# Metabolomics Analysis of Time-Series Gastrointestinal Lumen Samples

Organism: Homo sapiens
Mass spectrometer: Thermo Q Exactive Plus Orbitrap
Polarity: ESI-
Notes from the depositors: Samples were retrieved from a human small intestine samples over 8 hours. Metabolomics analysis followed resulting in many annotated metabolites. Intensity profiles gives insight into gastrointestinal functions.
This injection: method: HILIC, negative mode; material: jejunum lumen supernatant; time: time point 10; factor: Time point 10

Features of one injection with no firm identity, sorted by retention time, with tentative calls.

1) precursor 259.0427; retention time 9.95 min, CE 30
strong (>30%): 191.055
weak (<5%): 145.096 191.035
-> Likely Quinic acid, O=C(O)C1(O)CC(O)C(O)C(O)C1 (C7H12O6, [M-H+HCOONa]-). Class: Organooxygen compounds. This ion alone may not settle the call.

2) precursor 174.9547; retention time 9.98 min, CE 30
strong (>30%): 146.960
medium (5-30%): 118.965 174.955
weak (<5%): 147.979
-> Reads as inorganic or metal-containing ion. A better scan would help confirm this.

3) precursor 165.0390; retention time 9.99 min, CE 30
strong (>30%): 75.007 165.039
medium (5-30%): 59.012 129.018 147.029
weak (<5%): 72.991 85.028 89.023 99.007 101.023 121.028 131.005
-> Mass differences fit H2O to 147.029, 2 H2O to 129.018. Likely Xylonic acid, O=C(O)C(O)C(O)C(O)CO (C5H10O6, [M-H]-). Class: Organooxygen compounds.
Ranked candidates for C5H10O6 [M-H]-: Xylonic acid, O=C(O)C(O)C(O)C(O)CO 0.79 | none of these 0.21

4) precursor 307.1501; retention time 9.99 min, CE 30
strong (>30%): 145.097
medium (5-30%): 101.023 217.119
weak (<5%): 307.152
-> Mass differences fit C6H10O5 to 145.097. Likely fructosyl-lysine, NC(CCCCNCC(=O)C(O)C(O)C(O)CO)C(=O)O (C12H24N2O7, [M-H]-). Class: Carboxylic acids and derivatives.
Ranked candidates for C12H24N2O7 [M-H]-: fructosyl-lysine, NC(CCCCNCC(=O)C(O)C(O)C(O)CO)C(=O)O 0.85 | none of these 0.15

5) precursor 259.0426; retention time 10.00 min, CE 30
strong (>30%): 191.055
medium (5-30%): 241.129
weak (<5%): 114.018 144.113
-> Likely Quinic acid, O=C(O)C1(O)CC(O)C(O)C(O)C1 (C7H12O6, [M-H+HCOONa]-). Class: Organooxygen compounds. This ion alone may not settle the call.

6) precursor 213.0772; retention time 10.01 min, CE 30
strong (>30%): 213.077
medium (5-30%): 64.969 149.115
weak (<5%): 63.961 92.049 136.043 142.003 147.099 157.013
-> Mass differences fit C4H8 to 157.013. Fragments with one fitting formula: 92.049 C6H6N-. Formula: undetermined. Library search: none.

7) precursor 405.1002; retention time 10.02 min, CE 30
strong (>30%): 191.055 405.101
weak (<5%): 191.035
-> Best ion formula, uncertain: C14H22NaO12-. This ion alone may not settle the call.

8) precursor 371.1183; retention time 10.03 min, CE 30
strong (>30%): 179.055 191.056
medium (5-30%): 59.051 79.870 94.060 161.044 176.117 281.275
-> Mass differences fit C6H12O6 to 191.056. Best ion formula, uncertain: C13H23O12-. A better scan would help confirm this.

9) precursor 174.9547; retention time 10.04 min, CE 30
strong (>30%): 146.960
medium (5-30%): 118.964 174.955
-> Reads as inorganic or metal-containing ion. A better scan would help confirm this.

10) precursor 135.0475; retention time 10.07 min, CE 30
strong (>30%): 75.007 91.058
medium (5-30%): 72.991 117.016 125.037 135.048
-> Mass differences fit CO2 to 91.058. Formula: undetermined. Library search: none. The spectrum may be mixed.

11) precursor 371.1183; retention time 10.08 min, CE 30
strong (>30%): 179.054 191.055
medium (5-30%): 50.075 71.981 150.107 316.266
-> Mass differences fit C6H12O6 to 191.055. Best ion formula, uncertain: C13H23O12-. A better scan would help confirm this.

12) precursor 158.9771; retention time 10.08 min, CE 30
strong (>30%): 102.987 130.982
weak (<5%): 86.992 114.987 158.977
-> Reads as magnesium adduct ion (MgC3H3O6-).

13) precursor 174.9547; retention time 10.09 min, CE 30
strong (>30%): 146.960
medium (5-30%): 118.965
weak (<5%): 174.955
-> Reads as inorganic or metal-containing ion. A better scan would help confirm this.

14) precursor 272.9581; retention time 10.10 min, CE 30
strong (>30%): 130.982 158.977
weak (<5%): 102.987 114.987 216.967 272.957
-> Reads as inorganic or metal-containing ion.

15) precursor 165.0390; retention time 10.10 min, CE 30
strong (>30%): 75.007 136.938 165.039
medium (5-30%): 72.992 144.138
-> Best ion formula, uncertain: C5H9O6-.
